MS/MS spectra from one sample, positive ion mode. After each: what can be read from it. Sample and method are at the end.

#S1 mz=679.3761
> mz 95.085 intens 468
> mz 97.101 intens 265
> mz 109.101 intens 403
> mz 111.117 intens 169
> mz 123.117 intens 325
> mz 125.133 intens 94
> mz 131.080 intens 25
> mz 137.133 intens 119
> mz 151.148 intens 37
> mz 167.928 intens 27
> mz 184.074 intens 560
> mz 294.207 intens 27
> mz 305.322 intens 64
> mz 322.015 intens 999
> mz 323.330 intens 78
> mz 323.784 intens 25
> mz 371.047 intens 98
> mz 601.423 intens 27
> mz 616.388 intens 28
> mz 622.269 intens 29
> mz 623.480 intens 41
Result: Small ions: 137.133 C10H17+, 125.133 C9H17+, 123.117 C9H15+, 111.117 C8H15+, 109.101 C8H13+, 97.101 C7H13+, 95.085 C7H11+. Candidate ion formulas, none certain: C42H51N2O6+, score 0.13. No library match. It comes off at 55.3 min.

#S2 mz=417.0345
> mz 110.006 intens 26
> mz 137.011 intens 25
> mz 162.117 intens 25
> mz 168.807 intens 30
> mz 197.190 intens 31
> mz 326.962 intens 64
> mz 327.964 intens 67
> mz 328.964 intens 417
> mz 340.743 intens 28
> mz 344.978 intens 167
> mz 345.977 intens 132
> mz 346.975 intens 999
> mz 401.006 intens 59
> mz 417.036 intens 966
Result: Likely inorganic or metal-containing ion. Estimated probability 0.80. It comes off at 55.4 min.

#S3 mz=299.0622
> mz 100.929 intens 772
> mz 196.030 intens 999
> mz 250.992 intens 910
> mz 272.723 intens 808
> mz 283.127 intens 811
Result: Tentative composition C13H16ClN2O2S+. It comes off at 55.4 min.

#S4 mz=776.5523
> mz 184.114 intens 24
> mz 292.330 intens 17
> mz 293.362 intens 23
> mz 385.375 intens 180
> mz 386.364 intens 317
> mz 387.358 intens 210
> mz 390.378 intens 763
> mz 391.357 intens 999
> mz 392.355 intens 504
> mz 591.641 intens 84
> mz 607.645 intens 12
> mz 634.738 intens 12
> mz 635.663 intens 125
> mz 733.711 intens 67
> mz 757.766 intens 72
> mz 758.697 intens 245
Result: Tentative composition C45H77NO7P+. What was isolated is the M+2 isotope of that ion. Estimated probability 0.75. It comes off at 55.5 min.

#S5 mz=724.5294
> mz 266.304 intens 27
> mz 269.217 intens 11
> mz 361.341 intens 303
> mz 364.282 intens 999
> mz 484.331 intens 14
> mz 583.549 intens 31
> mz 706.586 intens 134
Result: The ion is C41H75NO7P+. A better scan would help confirm this. It comes off at 55.5 min.

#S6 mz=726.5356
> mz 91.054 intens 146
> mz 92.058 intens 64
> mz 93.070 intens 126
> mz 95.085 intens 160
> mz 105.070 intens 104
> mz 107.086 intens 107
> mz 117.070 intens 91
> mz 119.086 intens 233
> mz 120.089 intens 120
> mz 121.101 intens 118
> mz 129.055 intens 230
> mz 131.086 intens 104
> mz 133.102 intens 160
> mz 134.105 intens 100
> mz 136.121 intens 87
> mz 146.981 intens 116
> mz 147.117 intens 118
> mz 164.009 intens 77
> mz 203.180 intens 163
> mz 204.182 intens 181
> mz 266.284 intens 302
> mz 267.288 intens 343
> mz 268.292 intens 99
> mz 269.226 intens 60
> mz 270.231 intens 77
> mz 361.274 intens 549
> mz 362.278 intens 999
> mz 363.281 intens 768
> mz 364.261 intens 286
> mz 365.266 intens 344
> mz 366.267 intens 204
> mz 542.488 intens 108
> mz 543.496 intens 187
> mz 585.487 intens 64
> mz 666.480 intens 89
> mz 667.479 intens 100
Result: The ion is C41H75NO7P+. What was isolated is the M+2 isotope of that ion. Estimated probability 0.91. It comes off at 55.6 min.

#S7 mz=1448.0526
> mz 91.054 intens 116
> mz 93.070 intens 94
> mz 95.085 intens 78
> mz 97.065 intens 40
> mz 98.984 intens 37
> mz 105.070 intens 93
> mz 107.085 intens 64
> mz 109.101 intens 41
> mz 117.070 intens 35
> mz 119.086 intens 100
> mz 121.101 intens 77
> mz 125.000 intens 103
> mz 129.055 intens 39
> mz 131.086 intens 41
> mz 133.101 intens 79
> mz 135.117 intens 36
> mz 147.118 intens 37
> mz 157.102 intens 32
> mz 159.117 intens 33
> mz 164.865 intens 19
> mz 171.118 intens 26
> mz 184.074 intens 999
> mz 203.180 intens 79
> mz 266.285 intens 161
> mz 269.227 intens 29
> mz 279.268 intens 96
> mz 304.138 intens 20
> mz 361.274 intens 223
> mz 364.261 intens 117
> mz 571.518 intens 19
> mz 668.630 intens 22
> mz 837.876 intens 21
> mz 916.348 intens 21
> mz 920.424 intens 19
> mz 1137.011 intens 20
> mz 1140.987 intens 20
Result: Likely the lipid PE O-36:5 (C41H74NO7P, [2M+H]+). This ion alone may not settle the call. Estimated probability 0.84. It comes off at 55.6 min.
Peak formulas, by exact mass: 91.054: C7H7+; 93.070: C7H9+; 95.085: C7H11+; 97.065: C6H9O+; 105.070: C8H9+; 107.085: C8H11+; 109.101: C8H13+; 119.086: C9H11+; 121.101: C9H13+; 125.000: C2H6O4P+; 131.086: C10H11+; 133.101: C10H13+; 184.074: C5H15NO4P+; 203.180: C15H23+; 266.285: C18H36N+; 279.268: C19H35O+; 361.274: C23H37O3+; 364.261: C18H39NO4P+

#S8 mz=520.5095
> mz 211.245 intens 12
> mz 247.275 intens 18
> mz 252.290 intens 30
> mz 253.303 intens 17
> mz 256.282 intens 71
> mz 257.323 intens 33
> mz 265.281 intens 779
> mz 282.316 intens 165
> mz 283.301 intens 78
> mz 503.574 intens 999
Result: The ion is C34H66NO2+. A better scan would help confirm this. Some main peaks are unassigned, so the spectrum may be mixed. It comes off at 55.8 min.

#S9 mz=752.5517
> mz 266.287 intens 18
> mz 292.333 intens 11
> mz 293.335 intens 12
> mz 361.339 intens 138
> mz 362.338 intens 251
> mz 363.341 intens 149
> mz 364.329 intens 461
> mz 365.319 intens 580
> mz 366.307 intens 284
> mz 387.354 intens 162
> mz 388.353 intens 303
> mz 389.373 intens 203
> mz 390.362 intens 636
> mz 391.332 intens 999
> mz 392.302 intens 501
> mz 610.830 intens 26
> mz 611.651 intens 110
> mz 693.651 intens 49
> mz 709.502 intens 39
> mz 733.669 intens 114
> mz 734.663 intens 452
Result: Tentative composition C43H77NO7P+. What was isolated is the M+2 isotope of that ion. It comes off at 55.9 min.

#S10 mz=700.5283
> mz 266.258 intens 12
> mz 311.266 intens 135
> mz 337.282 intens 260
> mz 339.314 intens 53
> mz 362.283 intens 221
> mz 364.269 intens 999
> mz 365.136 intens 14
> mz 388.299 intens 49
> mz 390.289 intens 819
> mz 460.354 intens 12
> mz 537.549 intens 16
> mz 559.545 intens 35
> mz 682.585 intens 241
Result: Tentative composition C39H75NO7P+. It comes off at 56.2 min.

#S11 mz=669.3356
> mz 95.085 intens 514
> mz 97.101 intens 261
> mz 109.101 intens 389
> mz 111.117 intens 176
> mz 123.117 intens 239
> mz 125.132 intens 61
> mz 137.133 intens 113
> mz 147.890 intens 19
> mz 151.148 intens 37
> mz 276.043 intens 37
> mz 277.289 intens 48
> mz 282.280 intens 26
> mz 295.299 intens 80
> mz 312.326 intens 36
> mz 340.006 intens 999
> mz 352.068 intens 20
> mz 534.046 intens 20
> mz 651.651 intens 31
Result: Small ions: 137.133 C10H17+, 125.132 C9H17+, 123.117 C9H15+, 111.117 C8H15+, 109.101 C8H13+, 97.101 C7H13+, 95.085 C7H11+. No confident formula. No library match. It comes off at 56.2 min.

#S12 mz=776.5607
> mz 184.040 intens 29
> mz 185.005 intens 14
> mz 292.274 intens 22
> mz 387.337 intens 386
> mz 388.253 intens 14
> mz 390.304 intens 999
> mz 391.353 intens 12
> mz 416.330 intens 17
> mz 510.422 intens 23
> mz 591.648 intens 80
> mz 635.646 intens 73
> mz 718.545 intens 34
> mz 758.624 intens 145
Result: The ion is C45H79NO7P+. Likely class: Glycerophospholipids. A better scan would help confirm this. Estimated probability 0.98. It comes off at 56.5 min.

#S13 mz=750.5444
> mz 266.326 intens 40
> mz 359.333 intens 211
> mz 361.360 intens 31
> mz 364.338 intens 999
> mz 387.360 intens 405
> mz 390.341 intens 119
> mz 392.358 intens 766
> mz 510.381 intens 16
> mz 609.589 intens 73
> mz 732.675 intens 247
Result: Tentative composition C43H77NO7P+. A better scan would help confirm this. It comes off at 57.0 min.

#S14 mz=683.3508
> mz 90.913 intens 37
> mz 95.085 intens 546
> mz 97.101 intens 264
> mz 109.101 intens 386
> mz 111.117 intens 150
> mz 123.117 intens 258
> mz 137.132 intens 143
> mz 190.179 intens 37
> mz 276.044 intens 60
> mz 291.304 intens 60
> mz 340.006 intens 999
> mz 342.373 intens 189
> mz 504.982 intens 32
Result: Small ions: 137.132 C10H17+, 123.117 C9H15+, 111.117 C8H15+, 109.101 C8H13+, 97.101 C7H13+, 95.085 C7H11+. No confident formula. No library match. It comes off at 57.8 min.

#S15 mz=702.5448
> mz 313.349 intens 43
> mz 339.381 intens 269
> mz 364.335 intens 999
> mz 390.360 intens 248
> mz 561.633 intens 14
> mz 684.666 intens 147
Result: Tentative composition C39H77NO7P+. Estimated probability 0.65. It comes off at 58.2 min.
Peak formulas, by exact mass: 390.360: C22H48NO4+

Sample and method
Species: Homo sapiens
Acquired on: LTQ Orbitrap Velos
Method: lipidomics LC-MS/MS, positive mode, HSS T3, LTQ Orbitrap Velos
Material: primary lung fibroblasts
Treatment: mock infection (no virus)
Time: 48 h
Dataset: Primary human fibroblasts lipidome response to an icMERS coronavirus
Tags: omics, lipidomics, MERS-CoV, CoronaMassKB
